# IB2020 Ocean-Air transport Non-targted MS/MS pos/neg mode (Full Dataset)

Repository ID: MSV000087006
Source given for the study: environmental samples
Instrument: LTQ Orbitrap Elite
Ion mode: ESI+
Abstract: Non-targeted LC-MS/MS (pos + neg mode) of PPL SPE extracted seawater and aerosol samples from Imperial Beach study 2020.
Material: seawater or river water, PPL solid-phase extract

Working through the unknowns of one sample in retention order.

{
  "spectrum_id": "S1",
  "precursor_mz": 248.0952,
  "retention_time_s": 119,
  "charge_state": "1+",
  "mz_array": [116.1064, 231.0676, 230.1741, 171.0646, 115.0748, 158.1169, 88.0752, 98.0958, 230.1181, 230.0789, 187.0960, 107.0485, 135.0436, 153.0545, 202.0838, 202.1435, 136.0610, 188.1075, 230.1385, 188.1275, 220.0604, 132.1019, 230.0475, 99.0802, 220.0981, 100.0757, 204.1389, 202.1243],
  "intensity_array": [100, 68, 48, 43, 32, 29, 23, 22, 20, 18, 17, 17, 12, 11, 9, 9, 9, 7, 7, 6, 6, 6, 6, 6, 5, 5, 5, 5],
  "annotation": ["C6H14NO+ (C4H4O3S lost)", "C10H15O4S+ (NH3 lost)", "", "C8H11O4+ (C2H7NS lost)", "C6H11O2+ (C4H7NO2S lost)", "C8H16NO2+ (C2H2O2S lost)", "C4H10NO+ (C6H8O3S lost)", "C6H12N+ (C4H6O4S lost)", "", "", "C9H15O4+ (CH3NS lost)", "C7H7O+ (C3H11NO3S lost)", "C8H7O2+ (C2H11NO2S lost)", "C8H9O3+ (C2H9NOS lost)", "", "", "", "", "", "C9H18NO3+ (COS lost)", "", "C6H14NO2+ (C4H4O2S lost)", "", "C6H11O+ (C4H7NO3S lost)", "", "C5H10NO+ (C5H8O3S lost)", "", ""]
}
Best ion formula, uncertain: C10H18NO4S+.

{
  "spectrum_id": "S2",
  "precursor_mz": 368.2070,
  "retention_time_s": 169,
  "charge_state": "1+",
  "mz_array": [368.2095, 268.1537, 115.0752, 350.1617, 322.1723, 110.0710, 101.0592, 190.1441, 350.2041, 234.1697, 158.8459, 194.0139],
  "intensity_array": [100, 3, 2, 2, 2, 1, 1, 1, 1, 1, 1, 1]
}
By mass alone: 115.0752 C6H11O2+, 110.0710 C5H8N3+, 101.0592 C5H9O2+. Often a marker: 110.0710 (histidine immonium); isomers are possible. No formula scored well. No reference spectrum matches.

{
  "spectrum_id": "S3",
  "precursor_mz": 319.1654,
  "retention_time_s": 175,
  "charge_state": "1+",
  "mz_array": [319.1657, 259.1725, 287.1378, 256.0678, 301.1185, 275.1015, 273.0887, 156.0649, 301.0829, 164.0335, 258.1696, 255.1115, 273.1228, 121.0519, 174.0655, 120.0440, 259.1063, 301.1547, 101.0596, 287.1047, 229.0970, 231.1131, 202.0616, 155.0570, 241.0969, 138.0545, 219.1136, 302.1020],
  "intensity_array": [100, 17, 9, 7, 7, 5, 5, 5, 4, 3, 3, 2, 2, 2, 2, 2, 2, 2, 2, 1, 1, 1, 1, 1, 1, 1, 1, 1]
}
Mass differences fit CH4O to 287.1378, C2H6O to 273.1228. By mass alone: 156.0649 C7H10NO3+, 138.0545 C7H8NO2+, 101.0596 C5H9O2+. No formula scored well. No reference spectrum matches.

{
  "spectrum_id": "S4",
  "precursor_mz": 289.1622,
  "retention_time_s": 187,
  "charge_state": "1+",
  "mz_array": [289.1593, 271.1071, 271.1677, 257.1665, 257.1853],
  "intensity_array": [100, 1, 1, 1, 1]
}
Composition C12H26NaO6+; not identified further. Another ion of the same compound would help confirm this.

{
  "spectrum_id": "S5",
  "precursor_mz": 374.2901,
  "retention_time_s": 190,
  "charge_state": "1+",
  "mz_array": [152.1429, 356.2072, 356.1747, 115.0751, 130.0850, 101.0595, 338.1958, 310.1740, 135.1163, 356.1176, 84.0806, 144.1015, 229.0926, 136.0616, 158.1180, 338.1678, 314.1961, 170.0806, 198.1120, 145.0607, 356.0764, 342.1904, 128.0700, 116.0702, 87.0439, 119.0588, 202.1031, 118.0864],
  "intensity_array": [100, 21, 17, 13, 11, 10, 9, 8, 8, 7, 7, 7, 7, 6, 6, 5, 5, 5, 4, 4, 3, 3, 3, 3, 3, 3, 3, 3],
  "annotation": ["C10H18N+", "", "", "C6H11O2+", "C6H12NO2+", "C5H9O2+", "", "", "C10H15+", "", "C5H10N+", "C7H14NO2+", "", "", "", "", "", "C8H12NO3+", "C10H16NO3+ (C10H24O2 lost)", "", "", "", "", "", "", "", "", ""]
}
Best ion formula, uncertain: C20H40NO5+.

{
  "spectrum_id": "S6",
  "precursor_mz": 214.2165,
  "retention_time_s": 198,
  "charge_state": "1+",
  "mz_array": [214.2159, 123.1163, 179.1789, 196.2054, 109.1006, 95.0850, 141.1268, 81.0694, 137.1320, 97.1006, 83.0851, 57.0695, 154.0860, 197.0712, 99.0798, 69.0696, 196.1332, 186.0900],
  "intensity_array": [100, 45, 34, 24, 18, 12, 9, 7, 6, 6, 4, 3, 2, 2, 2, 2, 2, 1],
  "annotation": ["C13H28NO+ (precursor)", "", "C13H23+ (H2O + NH3 lost)", "C13H26N+ (H2O lost)", "C8H13+ (C5H15NO lost)", "C7H11+ (C6H17NO lost)", "C9H17O+ (C4H11N lost)", "C6H9+ (C7H19NO lost)", "C10H17+ (C3H11NO lost)", "C7H13+ (C6H15NO lost)", "C6H11+ (C7H17NO lost)", "C4H9+ (C9H19NO lost)", "", "", "", "", "", ""]
}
Composition C13H28NO+; not identified further.

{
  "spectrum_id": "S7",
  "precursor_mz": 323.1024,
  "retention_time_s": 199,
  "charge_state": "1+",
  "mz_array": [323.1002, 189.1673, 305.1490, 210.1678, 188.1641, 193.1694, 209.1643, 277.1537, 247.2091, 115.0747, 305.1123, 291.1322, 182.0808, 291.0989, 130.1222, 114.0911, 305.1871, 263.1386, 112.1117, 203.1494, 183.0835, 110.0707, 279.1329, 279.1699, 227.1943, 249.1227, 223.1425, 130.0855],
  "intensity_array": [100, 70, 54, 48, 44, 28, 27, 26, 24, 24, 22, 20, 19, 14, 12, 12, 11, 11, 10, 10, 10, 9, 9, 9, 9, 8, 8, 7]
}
By mass alone: 130.1222 C7H16NO+, 130.0855 C6H12NO2+, 115.0747 C6H11O2+, 114.0911 C6H12NO+, 112.1117 C7H14N+, 110.0707 C5H8N3+. No formula scored well. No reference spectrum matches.

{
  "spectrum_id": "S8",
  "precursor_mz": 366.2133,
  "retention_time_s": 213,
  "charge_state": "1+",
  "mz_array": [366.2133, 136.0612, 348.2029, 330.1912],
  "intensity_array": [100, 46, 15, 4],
  "annotation": ["C17H28N5O4+ (precursor)", "C5H6N5+", "", "C17H24N5O2+ (2 H2O lost)"]
}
Best ion formula, uncertain: C17H28N5O4+.

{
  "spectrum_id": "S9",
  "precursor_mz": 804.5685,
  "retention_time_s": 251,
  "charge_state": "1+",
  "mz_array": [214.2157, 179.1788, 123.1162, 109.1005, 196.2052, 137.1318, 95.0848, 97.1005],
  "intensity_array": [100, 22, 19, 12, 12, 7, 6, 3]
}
By mass alone: 137.1318 C10H17+, 123.1162 C9H15+, 109.1005 C8H13+, 95.0848 C7H11+. No formula scored well. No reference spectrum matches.

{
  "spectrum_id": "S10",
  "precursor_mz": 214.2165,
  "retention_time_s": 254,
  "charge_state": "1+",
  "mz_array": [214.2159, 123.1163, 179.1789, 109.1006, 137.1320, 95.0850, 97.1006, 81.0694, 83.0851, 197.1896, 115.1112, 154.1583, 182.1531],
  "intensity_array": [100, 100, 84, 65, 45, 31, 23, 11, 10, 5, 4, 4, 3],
  "annotation": ["C13H28NO+ (precursor)", "", "C13H23+ (H2O + NH3 lost)", "C8H13+ (C5H15NO lost)", "C10H17+ (C3H11NO lost)", "C7H11+ (C6H17NO lost)", "C7H13+ (C6H15NO lost)", "C6H9+ (C7H19NO lost)", "C6H11+ (C7H17NO lost)", "C13H25O+ (NH3 lost)", "", "", ""]
}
Composition C13H28NO+; not identified further.

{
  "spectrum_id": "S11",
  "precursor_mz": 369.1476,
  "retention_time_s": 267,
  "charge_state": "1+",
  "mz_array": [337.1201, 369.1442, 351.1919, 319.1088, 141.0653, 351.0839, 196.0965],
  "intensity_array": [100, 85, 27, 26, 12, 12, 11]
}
Mass differences fit CH4O to 337.1201. By mass alone: 141.0653 C6H9N2O2+. Candidate ion formulas, none certain: C17H25N2O5S+ (61% of fragment height). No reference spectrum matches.

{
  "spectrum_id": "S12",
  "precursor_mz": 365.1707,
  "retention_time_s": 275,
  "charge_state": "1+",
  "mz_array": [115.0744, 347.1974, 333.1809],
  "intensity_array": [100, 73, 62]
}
Best ion formula, uncertain: C18H25N2O6+.

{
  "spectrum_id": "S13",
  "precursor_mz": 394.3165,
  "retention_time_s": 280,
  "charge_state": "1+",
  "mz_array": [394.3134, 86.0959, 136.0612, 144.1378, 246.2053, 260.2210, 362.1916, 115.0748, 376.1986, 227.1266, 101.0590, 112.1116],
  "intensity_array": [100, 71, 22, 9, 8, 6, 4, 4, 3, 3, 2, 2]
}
By mass alone: 144.1378 C8H18NO+, 136.0612 C5H6N5+, 115.0748 C6H11O2+, 86.0959 C5H12N+. Often a marker: 136.0612 (protonated adenine), 86.0959 (leucine or isoleucine immonium); isomers are possible. No formula scored well. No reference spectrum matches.

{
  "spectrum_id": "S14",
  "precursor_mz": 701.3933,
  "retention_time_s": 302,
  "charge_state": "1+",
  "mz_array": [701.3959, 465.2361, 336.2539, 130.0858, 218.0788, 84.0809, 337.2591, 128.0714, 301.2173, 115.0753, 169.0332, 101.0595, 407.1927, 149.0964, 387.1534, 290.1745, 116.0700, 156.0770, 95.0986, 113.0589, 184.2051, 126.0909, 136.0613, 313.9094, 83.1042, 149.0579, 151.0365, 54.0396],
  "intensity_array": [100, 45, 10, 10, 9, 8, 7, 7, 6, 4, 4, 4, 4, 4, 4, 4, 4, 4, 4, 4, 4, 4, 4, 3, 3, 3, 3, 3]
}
By mass alone: 136.0613 C5H6N5+, 130.0858 C6H12NO2+, 126.0909 C7H12NO+, 116.0700 C5H10NO2+, 113.0589 C6H9O2+, 101.0595 C5H9O2+, 84.0809 C5H10N+. Often a marker: 84.0809 (lysine or pipecolate immonium); isomers are possible. No formula scored well. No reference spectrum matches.

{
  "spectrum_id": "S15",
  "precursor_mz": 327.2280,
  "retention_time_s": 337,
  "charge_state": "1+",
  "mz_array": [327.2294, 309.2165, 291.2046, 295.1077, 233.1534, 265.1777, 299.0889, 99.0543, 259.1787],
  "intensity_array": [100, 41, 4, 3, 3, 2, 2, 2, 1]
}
Mass differences fit H2O to 309.2165, 2 H2O to 291.2046. Candidate ion formulas, none certain: C17H31N2O4+ (46% of fragment height). The first would be C17H30N2O4 as [M+H]+. If C17H31N2O4+: peaks explained: 309.2165 C17H29N2O3+, 291.2046 C17H27N2O2+, 265.1777 C16H25O3+, 233.1534 C15H21O2+, 99.0543 C4H7N2O+. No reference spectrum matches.

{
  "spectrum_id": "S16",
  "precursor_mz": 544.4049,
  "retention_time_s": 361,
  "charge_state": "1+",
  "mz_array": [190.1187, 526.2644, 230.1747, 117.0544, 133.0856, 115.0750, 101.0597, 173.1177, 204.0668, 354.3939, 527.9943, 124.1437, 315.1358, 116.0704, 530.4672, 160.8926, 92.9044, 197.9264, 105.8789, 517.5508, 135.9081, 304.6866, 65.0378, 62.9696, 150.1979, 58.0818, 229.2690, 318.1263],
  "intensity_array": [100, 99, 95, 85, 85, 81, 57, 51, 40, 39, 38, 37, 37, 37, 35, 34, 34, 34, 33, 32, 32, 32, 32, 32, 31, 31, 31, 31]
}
Best ion formula, uncertain: C26H58NO10+. A better scan would help confirm this.

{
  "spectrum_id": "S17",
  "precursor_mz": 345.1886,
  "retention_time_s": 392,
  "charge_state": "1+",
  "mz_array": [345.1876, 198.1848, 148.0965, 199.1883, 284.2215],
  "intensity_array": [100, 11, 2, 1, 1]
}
Composition C15H30NaO7+; not identified further. Another ion of the same compound would help confirm this.

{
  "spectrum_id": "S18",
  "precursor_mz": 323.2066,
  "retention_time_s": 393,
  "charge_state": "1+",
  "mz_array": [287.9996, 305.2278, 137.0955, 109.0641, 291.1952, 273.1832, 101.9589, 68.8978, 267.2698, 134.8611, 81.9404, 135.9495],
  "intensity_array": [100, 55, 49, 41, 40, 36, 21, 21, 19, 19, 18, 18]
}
Best ion formula, uncertain: C15H31O7+. Another ion of the same compound would help confirm this.

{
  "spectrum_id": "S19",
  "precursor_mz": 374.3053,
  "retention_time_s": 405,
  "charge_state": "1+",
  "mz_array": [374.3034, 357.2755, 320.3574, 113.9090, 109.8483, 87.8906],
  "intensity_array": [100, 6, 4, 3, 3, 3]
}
Composition C24H40NO2+; not identified further.
